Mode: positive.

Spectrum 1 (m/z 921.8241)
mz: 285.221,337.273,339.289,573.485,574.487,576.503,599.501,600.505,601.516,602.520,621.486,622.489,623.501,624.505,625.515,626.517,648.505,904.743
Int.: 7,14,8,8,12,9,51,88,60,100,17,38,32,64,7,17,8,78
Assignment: Tentative composition C59H110NaO5+. Retention 603 s.
Fragment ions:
285.221 C20H29O+
623.501 C39H68NaO4+
624.505 C39H69NaO4+•
625.515 C39H70NaO4+

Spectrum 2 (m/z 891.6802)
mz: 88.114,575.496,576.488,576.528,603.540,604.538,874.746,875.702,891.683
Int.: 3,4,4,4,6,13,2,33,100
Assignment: Composition C55H96KO6+; not identified further. This ion alone may not settle the call. Retention 606 s.

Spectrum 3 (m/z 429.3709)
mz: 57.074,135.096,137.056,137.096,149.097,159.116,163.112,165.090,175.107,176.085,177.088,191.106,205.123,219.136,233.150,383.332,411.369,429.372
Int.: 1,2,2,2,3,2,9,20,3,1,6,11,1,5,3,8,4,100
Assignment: Tentative composition C29H49O2+. This spectrum alone may not be enough to confirm it. Retention 615 s.
Fragment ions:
137.096 C9H13O+
149.097 C10H13O+
159.116 C12H15+
163.112 C11H15O+
165.090 C10H13O2+
191.106 C12H15O2+
205.123 C13H17O2+
219.136 C14H19O2+
383.332 C27H43O+ loss of C2H6O
429.372 C29H49O2+ (precursor)
Structure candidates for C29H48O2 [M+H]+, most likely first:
CCC(CCC(C)C1CCC2C3C(=O)C=C4CC(O)CCC4(C)C3CCC12C)C(C)C (0.16)
none of these (0.84)

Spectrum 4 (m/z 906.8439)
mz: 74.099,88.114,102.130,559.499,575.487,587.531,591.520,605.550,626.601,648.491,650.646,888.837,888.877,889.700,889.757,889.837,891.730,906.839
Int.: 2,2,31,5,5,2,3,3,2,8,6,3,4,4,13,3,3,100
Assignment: Tentative composition C57H112NO6+. Retention 624 s.

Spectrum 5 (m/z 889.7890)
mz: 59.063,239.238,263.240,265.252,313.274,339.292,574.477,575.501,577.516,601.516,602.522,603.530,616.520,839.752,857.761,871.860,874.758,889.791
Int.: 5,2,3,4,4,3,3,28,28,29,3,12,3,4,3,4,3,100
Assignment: Tentative composition C55H105N2O6+. This ion alone may not settle the call. Retention 626 s.
Fragment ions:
239.238 C16H31O+
265.252 C18H33O+
313.274 C19H37O3+
339.292 C24H37N+•
603.530 C34H71N2O6+
616.520 C38H68N2O4+•
889.791 C55H105N2O6+ (precursor)

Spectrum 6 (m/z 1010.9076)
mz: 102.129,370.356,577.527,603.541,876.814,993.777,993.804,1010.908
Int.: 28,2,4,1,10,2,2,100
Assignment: Tentative composition C65H120NO6+. A better scan would help confirm this. Retention 635 s.
Fragment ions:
876.814 C59H106NO3+
1010.908 C65H120NO6+ (precursor)

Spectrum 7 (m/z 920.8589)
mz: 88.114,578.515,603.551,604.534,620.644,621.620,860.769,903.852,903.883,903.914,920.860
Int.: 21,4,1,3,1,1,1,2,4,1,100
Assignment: Tentative composition C58H114NO6+. A better scan would help confirm this. Retention 639 s.

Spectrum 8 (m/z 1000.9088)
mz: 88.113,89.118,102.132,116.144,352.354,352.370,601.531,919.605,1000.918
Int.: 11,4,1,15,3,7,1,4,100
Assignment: Fragments with one fitting formula: 116.144 C7H18N+, 88.113 C5H14N+. Retention 643 s.

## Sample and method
Species: Homo sapiens
This injection: clinical group: control; material: plasma
Data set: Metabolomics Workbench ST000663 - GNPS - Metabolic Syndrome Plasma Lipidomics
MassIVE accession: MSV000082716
